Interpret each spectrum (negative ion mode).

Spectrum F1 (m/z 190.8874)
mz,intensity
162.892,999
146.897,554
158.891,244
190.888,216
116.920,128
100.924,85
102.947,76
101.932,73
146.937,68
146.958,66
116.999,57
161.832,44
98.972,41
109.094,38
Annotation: Likely inorganic or metal-containing ion. Eluted at 1237 s. Collision energy 21.5.

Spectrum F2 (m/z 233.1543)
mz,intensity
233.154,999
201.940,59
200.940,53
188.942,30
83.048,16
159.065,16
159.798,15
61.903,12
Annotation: Likely inorganic or metal-containing ion. A better scan would help confirm this. Eluted at 1237 s. Collision energy 21.5.

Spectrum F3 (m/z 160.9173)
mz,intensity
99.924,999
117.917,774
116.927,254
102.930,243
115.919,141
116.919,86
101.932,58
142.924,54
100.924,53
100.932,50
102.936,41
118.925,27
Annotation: Likely inorganic or metal-containing ion. The spectrum may be mixed. Eluted at 1238 s. Collision energy 21.5.

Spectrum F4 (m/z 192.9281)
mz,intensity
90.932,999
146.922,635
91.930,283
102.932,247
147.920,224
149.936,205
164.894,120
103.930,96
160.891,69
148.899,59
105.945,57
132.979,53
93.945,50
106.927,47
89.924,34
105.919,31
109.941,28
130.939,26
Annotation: Likely inorganic or metal-containing ion. Eluted at 1239 s. Collision energy 21.5.

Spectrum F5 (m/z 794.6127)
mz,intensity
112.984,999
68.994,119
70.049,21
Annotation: Best ion formula, uncertain: C44H85NNaO9-. This ion alone may not settle the call. Eluted at 1240 s. Collision energy 21.5.

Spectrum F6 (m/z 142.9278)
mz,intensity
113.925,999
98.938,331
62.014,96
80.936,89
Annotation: Likely inorganic or metal-containing ion. Eluted at 1240 s. Collision energy 21.5.

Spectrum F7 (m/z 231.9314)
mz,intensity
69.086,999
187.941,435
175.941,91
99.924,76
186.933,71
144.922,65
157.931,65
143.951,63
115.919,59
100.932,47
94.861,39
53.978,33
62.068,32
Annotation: Likely inorganic or metal-containing ion. Eluted at 1241 s. Collision energy 21.5.

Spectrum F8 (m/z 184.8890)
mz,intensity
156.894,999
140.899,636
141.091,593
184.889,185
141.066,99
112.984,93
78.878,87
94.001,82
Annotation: Losses from the precursor: CO to 156.894, CO2 to 140.899. Eluted at 1241 s. Collision energy 21.5.

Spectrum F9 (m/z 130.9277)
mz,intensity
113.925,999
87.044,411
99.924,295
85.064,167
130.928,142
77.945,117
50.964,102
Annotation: Likely inorganic or metal-containing ion. The spectrum may be mixed. Eluted at 1242 s. Collision energy 21.5.

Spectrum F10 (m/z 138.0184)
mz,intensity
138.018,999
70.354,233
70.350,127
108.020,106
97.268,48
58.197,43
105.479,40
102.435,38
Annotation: Likely inorganic or metal-containing ion. A better scan would help confirm this. Eluted at 1245 s. Collision energy 21.5.

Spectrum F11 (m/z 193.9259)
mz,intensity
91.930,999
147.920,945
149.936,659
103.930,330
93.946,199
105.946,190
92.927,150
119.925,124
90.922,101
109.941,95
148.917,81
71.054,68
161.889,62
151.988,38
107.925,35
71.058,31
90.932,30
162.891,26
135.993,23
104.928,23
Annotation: Likely inorganic or metal-containing ion. Eluted at 1249 s. Collision energy 21.5.

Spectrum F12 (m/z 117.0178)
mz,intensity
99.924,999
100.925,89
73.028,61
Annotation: Likely inorganic or metal-containing ion. A better scan would help confirm this. The spectrum may be mixed. Eluted at 1252 s. Collision energy 21.5.

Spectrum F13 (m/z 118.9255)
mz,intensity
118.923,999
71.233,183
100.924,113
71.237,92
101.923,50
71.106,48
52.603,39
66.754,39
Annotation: Likely inorganic or metal-containing ion. A better scan would help confirm this. The spectrum may be mixed. Eluted at 1253 s. Collision energy 21.5.

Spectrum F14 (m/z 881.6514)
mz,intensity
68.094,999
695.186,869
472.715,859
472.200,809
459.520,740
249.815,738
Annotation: Best ion formula, uncertain: C54H89O9-. A better scan would help confirm this. Much of the strong signal is not assigned to this ion. Eluted at 1259 s. Collision energy 21.5.

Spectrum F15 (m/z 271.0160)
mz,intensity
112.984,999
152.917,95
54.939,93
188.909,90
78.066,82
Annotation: Likely inorganic or metal-containing ion. Eluted at 1261 s. Collision energy 21.5.

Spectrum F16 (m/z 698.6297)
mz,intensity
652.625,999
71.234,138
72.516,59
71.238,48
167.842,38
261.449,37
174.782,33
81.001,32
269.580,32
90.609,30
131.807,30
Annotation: Best ion formula, uncertain: C42H84NO6-. Class: Sphingolipids. Eluted at 1261 s. Collision energy 21.5.
Annotated peaks: 652.625: C41H82NO4- (loss of CH2O2)

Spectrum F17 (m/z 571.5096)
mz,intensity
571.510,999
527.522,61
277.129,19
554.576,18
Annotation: Best ion formula, uncertain: C38H67O3-. A better scan would help confirm this. Eluted at 1262 s. Collision energy 21.5.

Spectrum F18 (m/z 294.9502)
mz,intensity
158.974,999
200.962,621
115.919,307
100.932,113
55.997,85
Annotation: Likely inorganic or metal-containing ion. Eluted at 1262 s. Collision energy 21.5.

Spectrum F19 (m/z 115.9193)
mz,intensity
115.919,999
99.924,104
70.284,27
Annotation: Likely inorganic or metal-containing ion. A better scan would help confirm this. Eluted at 1262 s. Collision energy 21.5.

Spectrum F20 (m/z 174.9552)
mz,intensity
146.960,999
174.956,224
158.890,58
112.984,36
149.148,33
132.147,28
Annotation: Best ion formula, uncertain: C4ClN2O4-. Eluted at 1265 s. Collision energy 21.5.
Ranked candidates for C4HClN2O4 [M-H]-: 1-chloro-1,3-diazinane-2,4,5,6-tetrone, O=C1NC(=O)N(Cl)C(=O)C1=O: 0.13; O=C1NC(=O)C(=O)N(Cl)C1=O (in silico): 0.03; other: 0.84
Annotated peaks: 146.960: C3ClN2O3- (loss of CO); 174.956: C4ClN2O4- (precursor)

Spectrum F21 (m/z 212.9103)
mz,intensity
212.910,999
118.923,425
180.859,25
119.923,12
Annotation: Likely inorganic or metal-containing ion. Eluted at 1266 s. Collision energy 21.5.

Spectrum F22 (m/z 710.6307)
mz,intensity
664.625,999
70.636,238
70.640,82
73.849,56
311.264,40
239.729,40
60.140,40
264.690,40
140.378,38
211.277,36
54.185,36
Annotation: Ion formula C43H84NO6-; adduct and structure open. Eluted at 1266 s. Collision energy 21.5.
Annotated peaks: 664.625: C42H82NO4- (loss of CH2O2)

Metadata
Organism or sample type: Solanum lycopersicum
MS platform: Thermo Q Exactive Plus Orbitrap
Study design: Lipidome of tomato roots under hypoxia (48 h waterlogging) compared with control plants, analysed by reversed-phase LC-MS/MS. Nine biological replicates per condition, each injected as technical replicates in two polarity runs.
Run details: extract: isopropanol/chloroform/methanol lipid extraction; method: C30 reversed phase, negative mode; treatment: control (no waterlogging); strain: Moneymaker; material: roots
Dataset: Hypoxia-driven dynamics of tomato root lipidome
